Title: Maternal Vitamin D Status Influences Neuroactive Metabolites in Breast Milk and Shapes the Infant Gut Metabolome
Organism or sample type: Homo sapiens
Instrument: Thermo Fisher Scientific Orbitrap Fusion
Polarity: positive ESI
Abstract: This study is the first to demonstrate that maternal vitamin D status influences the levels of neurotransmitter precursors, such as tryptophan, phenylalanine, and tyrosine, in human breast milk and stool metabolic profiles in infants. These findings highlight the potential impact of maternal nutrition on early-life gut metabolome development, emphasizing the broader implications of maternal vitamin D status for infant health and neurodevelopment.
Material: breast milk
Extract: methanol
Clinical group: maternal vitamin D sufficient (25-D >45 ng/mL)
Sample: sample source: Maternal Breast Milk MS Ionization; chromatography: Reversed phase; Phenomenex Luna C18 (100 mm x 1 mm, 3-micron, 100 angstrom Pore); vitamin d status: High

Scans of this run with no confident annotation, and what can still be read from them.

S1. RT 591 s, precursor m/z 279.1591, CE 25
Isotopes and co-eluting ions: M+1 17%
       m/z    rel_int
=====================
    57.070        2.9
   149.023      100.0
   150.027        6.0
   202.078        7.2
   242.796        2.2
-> [M+H]+ of C16H22O4; a weak lead is Diisobutyl phthalate, CC(C)COC(=O)c1ccccc1C(=O)OCC(C)C or something close to it. Class: Benzene and substituted derivatives. (p = 0.52).
Peak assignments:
  149.023 C8H5O3+
Chance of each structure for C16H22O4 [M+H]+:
  Dibutyl phthalate, CCCCOC(=O)c1ccccc1C(=O)OCCCC, p=30%
  Diisobutyl phthalate, CC(C)COC(=O)c1ccccc1C(=O)OCC(C)C, p=8%
  Octyl hydrogen phthalate, CCCCCCCCOC(=O)c1ccccc1C(=O)O, p=3%
  not listed, p=59%

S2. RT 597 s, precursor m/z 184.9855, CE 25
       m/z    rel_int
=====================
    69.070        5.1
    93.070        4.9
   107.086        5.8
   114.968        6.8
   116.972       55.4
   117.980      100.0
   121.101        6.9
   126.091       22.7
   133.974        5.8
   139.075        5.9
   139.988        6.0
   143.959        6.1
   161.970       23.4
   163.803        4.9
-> Likely inorganic or metal-containing ion. (p = 0.80) The spectrum may be mixed.

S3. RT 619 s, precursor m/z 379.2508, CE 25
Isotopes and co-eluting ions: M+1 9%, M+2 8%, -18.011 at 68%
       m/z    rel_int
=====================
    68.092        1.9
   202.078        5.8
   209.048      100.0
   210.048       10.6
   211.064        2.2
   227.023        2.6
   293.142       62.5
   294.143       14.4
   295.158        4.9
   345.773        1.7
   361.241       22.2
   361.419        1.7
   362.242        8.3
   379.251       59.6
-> Losses from the precursor: H2O to 361.241. Tentative formulas, best first: C19H39O5S+ 0.88. If right, neutral C19H38O5S, [M+H]+. Under C19H39O5S+: fragments: 361.241 C19H37O4S+, 295.158 C13H27O5S+, 293.142 C13H25O5S+, 209.048 C7H13O5S+.

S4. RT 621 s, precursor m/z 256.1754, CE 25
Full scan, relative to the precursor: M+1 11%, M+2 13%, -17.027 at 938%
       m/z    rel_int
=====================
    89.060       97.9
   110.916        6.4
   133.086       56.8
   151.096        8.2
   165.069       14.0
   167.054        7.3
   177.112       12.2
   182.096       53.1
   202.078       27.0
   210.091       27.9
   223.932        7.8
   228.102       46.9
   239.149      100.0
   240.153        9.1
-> Tentatively pentaethylene glycol, OCCOCCOCCOCCOCCO (C10H22O6, [M+NH4]+). Another ion of the same compound would help confirm this. (p = 0.53).
Peak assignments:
  89.060 C4H9O2+
  133.086 C6H13O3+
  151.096 C6H15O4+
  177.112 C8H17O4+
  239.149 C10H23O6+

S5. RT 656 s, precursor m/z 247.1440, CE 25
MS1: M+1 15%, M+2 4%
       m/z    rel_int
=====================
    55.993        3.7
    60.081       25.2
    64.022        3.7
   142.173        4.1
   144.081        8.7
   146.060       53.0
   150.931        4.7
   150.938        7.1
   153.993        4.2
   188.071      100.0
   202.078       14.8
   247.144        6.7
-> [M]+ of C14H19N2O2, probably Hypaphorine, C[N+](C)(C)C(Cc1c[nH]c2ccccc12)C(=O)O. (p = 0.88).
Peak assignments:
  60.081 C3H10N+ protonated trimethylamine
  144.081 C10H10N+
  146.060 C9H8NO+
  188.071 C11H10NO2+ from *C(Cc1c[nH]c2ccccc12)C(=O)O
  247.144 C14H19N2O2+ (precursor)
Chance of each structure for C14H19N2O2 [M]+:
  Hypaphorine, C[N+](C)(C)C(Cc1c[nH]c2ccccc12)C(=O)O, p=88%
  not listed, p=12%

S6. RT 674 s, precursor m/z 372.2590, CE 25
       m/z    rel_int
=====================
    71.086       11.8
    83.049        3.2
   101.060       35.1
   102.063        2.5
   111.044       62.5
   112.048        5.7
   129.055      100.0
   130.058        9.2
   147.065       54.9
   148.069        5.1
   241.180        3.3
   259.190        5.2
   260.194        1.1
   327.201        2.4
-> Small ions: 129.055 C6H9O3+, 111.044 C6H7O2+, 101.060 C5H9O2+, 71.086 C5H11+. The spectrum may be mixed.

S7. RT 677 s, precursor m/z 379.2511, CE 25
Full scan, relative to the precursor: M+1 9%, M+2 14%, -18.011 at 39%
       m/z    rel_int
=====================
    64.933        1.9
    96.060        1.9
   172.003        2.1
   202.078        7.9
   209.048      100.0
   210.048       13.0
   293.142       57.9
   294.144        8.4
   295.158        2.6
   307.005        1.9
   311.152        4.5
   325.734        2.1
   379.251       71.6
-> Tentative formulas, best first: C19H39O5S+ 0.71. If right, neutral C19H38O5S, [M+H]+. Under C19H39O5S+: assigned ions: 293.142 C13H25O5S+, 209.048 C7H13O5S+.

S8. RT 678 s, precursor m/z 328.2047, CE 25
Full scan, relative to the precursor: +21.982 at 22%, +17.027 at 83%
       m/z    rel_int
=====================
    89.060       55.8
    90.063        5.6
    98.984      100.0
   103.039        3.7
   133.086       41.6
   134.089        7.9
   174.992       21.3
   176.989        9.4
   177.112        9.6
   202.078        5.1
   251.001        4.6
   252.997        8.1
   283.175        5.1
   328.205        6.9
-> The ion is C14H31O8+. What was isolated is the M+1 isotope of that ion.

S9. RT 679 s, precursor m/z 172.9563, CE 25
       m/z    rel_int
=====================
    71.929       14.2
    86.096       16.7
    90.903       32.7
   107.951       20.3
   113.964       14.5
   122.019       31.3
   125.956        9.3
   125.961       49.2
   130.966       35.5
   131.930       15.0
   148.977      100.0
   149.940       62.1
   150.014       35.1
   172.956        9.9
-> Likely inorganic or metal-containing ion. (p = 0.80)

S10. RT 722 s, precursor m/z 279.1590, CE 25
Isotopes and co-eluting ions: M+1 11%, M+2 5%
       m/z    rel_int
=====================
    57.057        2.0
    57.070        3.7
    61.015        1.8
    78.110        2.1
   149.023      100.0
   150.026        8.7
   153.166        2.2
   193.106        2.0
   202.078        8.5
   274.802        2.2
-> Tentative formulas, best first: C16H23O4+ 0.43.

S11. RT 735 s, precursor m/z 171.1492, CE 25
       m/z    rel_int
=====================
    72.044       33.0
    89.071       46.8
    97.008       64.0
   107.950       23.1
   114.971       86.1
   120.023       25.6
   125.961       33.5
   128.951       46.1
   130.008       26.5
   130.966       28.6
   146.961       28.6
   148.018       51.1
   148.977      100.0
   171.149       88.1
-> Ion formula probably C9H19N2O+. Much of the strong signal is not assigned to this ion. The spectrum may be mixed.

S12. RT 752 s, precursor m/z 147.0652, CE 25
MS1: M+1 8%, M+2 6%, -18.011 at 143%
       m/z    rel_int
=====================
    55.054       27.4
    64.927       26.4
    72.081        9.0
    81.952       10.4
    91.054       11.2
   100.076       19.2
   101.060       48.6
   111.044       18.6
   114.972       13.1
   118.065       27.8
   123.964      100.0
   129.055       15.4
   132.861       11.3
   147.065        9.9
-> The ion is C6H11O4+. Much of the strong signal is not assigned to this ion.

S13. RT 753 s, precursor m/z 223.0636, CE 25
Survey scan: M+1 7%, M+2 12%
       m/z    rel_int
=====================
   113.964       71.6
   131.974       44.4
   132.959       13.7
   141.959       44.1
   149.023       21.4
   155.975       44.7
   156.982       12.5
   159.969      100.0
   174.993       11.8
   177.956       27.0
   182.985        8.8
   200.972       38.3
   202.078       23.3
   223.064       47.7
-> No annotation.

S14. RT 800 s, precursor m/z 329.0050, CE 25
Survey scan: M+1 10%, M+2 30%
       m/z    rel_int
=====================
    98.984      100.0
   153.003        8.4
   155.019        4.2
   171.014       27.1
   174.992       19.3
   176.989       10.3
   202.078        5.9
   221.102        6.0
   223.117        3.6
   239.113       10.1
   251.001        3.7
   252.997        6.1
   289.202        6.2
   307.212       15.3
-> Tentative formulas, best first: C12H10O9P+ 0.70.

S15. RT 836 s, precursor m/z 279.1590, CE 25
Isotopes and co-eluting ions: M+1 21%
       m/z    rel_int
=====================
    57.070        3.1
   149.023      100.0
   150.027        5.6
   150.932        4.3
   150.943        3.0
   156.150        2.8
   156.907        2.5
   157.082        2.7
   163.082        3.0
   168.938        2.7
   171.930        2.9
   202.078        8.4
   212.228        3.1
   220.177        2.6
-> Likely formula C16H22O4 ([M+H]+, ion C16H23O4+). Class: Benzene and substituted derivatives. (p = 0.80).
Peak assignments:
  149.023 C8H5O3+
Chance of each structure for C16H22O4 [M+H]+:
  Dibutyl phthalate, CCCCOC(=O)c1ccccc1C(=O)OCCCC, p=23%
  Diisobutyl phthalate, CC(C)COC(=O)c1ccccc1C(=O)OCC(C)C, p=16%
  Octyl hydrogen phthalate, CCCCCCCCOC(=O)c1ccccc1C(=O)O, p=5%
  not listed, p=56%
